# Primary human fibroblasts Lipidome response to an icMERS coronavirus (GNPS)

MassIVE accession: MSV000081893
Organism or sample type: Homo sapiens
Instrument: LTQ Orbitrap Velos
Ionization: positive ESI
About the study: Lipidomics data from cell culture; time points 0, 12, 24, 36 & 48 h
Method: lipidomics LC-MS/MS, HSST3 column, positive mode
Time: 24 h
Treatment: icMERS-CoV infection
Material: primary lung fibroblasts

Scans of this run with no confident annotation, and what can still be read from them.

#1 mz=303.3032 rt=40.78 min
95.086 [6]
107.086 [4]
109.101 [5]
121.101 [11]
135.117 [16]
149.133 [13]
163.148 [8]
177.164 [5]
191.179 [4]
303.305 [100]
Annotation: Best ion formula, uncertain: C22H39+. Confidence 0.80.
Assigned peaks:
303.305 = C22H39+ (precursor)
191.179 = C14H23+ (loss of C8H16)
177.164 = C13H21+ (loss of C9H18)
163.148 = C12H19+ (loss of C10H20)
149.133 = C11H17+ (loss of C11H22)
135.117 = C10H15+ (loss of C12H24)
121.101 = C9H13+ (loss of C13H26)
109.101 = C8H13+ (loss of C14H26)
107.086 = C8H11+ (loss of C14H28)
95.086 = C7H11+

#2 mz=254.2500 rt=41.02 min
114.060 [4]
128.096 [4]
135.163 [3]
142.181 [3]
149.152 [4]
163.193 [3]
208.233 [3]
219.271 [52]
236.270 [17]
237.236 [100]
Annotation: Best ion formula, uncertain: C16H32NO+. This scan alone may not settle the call. Much of the strong signal is not assigned to this ion.

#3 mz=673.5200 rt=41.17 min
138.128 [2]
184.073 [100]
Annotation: C37H74N2O6P+; most likely C37H73N2O6P as [M+H]+. No structure assigned. Confidence 0.81.
Assigned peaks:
184.073 = C5H15NO4P+

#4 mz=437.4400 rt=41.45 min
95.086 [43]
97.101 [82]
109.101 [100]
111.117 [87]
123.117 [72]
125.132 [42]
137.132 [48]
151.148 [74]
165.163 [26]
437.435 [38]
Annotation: C29H57O2+; most likely C29H56O2 as [M+H]+. No structure assigned. Confidence 0.86.
Assigned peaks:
437.435 = C29H57O2+ (precursor)
165.163 = C12H21+
151.148 = C11H19+
137.132 = C10H17+
125.132 = C9H17+
123.117 = C9H15+
111.117 = C8H15+
109.101 = C8H13+
97.101 = C7H13+
95.086 = C7H11+

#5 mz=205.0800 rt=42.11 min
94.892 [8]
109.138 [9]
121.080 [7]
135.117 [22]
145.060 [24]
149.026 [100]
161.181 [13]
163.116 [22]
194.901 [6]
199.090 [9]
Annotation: Mass differences fit C2H4O2 to 145.060. No formula scored well. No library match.

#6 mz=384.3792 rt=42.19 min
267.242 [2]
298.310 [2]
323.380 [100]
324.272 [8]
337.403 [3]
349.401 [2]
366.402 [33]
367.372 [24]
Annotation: Ion formula C24H50NO2+; adduct and structure open. This scan alone may not settle the call. Much of the strong signal is not assigned to this ion.

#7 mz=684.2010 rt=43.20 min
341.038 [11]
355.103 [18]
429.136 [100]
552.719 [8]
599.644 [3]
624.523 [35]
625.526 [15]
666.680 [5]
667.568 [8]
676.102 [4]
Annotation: Likely siloxane background ion. This scan alone may not settle the call. Confidence 0.93.

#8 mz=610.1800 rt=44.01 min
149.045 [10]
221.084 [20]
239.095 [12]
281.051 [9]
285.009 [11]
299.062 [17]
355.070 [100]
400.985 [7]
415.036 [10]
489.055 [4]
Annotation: Likely siloxane background ion. Confidence 0.95.

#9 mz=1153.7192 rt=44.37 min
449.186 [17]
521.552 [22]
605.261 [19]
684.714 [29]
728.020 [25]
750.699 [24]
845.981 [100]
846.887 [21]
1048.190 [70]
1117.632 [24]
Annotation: Best ion formula, uncertain: C57H105N2O21+. This ion alone may not settle the call. Much of the strong signal is not assigned to this ion.

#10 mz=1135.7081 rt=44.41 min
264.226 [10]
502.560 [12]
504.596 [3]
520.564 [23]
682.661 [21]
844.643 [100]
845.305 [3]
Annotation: C57H103N2O20+; most likely C57H104N2O21 as [M+H-H2O]+. No structure assigned. This scan alone may not settle the call. Confidence 0.75.
Possible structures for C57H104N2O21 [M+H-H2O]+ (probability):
GM3 d18:1/16:0, CCCCCCCCCCCCCC=CC(O)C(COC1OC(CO)C(OC2OC(CO)C(O)C(OC3(C(=O)O)CC(O)C(NC(C)=O)C(C(O)C(O)CO)O3)C2O)C(O)C1O)NC(=O)CCCCCCCCCCCCCCC: 0.21
other: 0.79

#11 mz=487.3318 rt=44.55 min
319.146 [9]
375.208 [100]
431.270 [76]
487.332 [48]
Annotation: C30H48O3P+; most likely C30H47O3P as [M+H]+. No structure assigned. This scan alone may not settle the call. Confidence 0.88.
Assigned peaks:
487.332 = C30H48O3P+ (precursor)
431.270 = C26H40O3P+ (loss of C4H8)
375.208 = C22H32O3P+ (loss of C8H16)
319.146 = C18H24O3P+ (loss of C12H24)

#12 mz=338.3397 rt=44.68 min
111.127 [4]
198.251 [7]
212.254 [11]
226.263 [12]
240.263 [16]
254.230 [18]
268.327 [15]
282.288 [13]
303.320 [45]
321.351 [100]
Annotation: Best ion formula, uncertain: C22H44NO+. This ion alone may not settle the call.

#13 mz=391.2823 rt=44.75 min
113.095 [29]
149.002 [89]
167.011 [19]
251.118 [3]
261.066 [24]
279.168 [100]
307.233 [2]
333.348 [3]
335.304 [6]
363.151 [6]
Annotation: Best ion formula, uncertain: C24H39O4+. This scan alone may not settle the call. Much of the strong signal is not assigned to this ion.

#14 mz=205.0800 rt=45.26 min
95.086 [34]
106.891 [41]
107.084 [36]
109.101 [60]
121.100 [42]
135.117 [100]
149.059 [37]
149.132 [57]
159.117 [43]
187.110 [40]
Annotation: No formula scored well. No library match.

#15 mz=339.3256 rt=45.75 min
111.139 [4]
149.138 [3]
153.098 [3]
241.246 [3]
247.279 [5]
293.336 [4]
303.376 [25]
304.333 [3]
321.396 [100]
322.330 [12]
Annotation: Ion formula C22H43O2+; adduct and structure open. This scan alone may not settle the call. Much of the strong signal is not assigned to this ion.

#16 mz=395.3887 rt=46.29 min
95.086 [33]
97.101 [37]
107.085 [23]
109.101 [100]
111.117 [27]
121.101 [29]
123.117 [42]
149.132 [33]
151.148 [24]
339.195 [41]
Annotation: C26H51O2+; most likely C26H50O2 as [M+H]+. No structure assigned. Confidence 0.76.
Assigned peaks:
151.148 = C11H19+
149.132 = C11H17+
123.117 = C9H15+
121.101 = C9H13+
111.117 = C8H15+
109.101 = C8H13+
107.085 = C8H11+
97.101 = C7H13+
95.086 = C7H11+

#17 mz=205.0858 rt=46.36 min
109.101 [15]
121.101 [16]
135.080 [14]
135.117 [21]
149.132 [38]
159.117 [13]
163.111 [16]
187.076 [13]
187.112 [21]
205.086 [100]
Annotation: Ion formula C12H13O3+; adduct and structure open.

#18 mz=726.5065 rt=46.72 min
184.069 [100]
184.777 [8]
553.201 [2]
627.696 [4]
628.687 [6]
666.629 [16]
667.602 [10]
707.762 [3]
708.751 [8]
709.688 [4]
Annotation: Best ion formula, uncertain: C40H73NO8P+. Much of the strong signal is not assigned to this ion.

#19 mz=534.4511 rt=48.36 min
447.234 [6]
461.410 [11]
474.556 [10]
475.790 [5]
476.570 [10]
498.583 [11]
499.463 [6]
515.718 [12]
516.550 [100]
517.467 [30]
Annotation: Best ion formula, uncertain: C33H60NO4+. This scan alone may not settle the call.

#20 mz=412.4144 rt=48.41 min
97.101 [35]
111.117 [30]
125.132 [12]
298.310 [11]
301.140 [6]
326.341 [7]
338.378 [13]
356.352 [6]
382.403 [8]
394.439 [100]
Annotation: Low-mass fragments fit 125.132 C9H17+, 111.117 C8H15+, 97.101 C7H13+. No formula scored well. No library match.

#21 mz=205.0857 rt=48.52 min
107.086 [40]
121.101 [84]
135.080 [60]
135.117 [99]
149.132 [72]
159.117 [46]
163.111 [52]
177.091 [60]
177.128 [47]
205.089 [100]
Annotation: Ion formula C12H13O3+; adduct and structure open. Confidence 0.94.
Assigned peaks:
177.091 = C11H13O2+ (loss of CO)
135.080 = C9H11O+ (loss of C3H2O2)
121.101 = C9H13+ (loss of C3O3)
107.086 = C8H11+ (loss of C4H2O3)

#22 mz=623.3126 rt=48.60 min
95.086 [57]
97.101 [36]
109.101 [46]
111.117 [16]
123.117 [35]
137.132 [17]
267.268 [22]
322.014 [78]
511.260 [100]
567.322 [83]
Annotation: Low-mass fragments fit 111.117 C8H15+, 97.101 C7H13+. No formula scored well. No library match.

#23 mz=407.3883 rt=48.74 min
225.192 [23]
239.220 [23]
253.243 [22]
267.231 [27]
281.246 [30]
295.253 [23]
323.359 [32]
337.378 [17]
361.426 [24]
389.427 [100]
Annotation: Ion formula C27H51O2+; adduct and structure open. This scan alone may not settle the call. Much of the strong signal is not assigned to this ion.

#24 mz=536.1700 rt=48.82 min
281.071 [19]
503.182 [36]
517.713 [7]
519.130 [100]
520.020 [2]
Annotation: Likely siloxane background ion. This scan alone may not settle the call. Confidence 0.93.

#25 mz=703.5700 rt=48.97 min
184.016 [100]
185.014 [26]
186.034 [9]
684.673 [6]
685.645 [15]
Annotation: Tentative formulas, best first: C39H80N2O6P+, score 0.08. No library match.

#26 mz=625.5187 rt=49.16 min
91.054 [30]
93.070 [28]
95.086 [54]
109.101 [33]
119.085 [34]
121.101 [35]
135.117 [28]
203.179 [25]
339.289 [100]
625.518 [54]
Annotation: C41H69O4+; most likely C41H70O5 as [M+H-H2O]+. No structure assigned. This scan alone may not settle the call. Confidence 0.92.
Assigned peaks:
625.518 = C41H69O4+ (precursor)
339.289 = C21H39O3+
203.179 = C15H23+
135.117 = C10H15+
121.101 = C9H13+
119.085 = C9H11+
109.101 = C8H13+
95.086 = C7H11+
93.070 = C7H9+
91.054 = C7H7+

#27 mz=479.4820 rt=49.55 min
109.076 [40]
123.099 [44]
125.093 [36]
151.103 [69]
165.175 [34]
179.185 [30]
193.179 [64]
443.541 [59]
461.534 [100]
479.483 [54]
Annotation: Low-mass fragments fit 109.076 C6H9N2+. No formula scored well. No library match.

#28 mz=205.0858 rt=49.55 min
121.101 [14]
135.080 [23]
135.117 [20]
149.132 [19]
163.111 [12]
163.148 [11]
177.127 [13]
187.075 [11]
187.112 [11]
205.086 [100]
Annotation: Ion formula C12H13O3+; adduct and structure open.

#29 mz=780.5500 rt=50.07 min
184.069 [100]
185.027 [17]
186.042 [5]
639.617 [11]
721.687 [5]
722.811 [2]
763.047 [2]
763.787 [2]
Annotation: Ion formula C44H79NO8P+; adduct and structure open. Much of the strong signal is not assigned to this ion.

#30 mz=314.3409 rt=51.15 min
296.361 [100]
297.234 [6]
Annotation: Best ion formula, uncertain: C20H44NO+. This scan alone may not settle the call.
